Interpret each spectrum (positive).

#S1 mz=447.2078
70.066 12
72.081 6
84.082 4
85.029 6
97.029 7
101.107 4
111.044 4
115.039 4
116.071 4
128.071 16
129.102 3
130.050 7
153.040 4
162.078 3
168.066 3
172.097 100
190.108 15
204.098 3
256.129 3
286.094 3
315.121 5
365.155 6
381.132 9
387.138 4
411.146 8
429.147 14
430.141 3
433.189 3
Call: Candidate ion formulas, none certain: C18H31N4O9+ (score 0.12, explains 73%). By mass alone: 130.050 C5H8NO3+, 128.071 C6H10NO2+, 97.029 C5H5O2+, 85.029 C4H5O2+, 72.081 C4H10N+, 70.066 C4H8N+. Observed at 2.6 min.

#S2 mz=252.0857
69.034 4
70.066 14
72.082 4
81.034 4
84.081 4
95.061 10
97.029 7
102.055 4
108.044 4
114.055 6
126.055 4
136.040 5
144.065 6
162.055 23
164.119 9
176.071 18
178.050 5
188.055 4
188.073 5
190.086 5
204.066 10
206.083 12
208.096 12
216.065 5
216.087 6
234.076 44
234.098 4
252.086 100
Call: Candidate ion formulas, none certain: C12H14NO5+ (score 0.79, explains 54%). The first would be C12H13NO5 as [M+H]+. Assuming C12H14NO5+: main product ions: 234.076 C12H12NO4+, 206.083 C11H12NO3+, 204.066 C11H10NO3+, 178.050 C9H8NO3+, 176.071 C10H10NO2+, 162.055 C9H8NO2+, 144.065 C6H10NO3+, 136.040 C7H6NO2+, 126.055 C6H8NO2+, 114.055 C5H8NO2+, 108.044 C6H6NO+, 102.055 C4H8NO2+, 97.029 C5H5O2+, 84.081 C5H10N+, 81.034 C5H5O+, 72.082 C4H10N+, 70.066 C4H8N+, 69.034 C4H5O+. Neutral losses: H2O to 234.076, 2 H2O to 216.065, CO2 to 208.096. Observed at 2.5 min.

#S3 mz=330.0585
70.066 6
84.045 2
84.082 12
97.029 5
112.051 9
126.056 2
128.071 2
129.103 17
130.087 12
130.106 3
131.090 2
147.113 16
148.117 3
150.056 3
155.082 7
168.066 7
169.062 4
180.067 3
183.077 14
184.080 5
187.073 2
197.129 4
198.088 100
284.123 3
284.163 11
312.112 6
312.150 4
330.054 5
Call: By mass alone: 155.082 C7H11N2O2+, 130.087 C6H12NO2+, 129.103 C6H13N2O+, 112.051 C4H6N3O+, 84.082 C5H10N+, 70.066 C4H8N+. Observed at 2.5 min.

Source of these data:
Source given for the study: cereal vinegar sediment (food)
MS platform: Q Exactive HF-X
Preparation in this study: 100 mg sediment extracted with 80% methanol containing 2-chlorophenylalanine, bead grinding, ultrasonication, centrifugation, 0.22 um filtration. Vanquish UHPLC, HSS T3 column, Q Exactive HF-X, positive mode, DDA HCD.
This injection: method: positive mode, HSS T3, Q Exactive HF-X; material: cereal vinegar sediment; extract: 80% methanol
Data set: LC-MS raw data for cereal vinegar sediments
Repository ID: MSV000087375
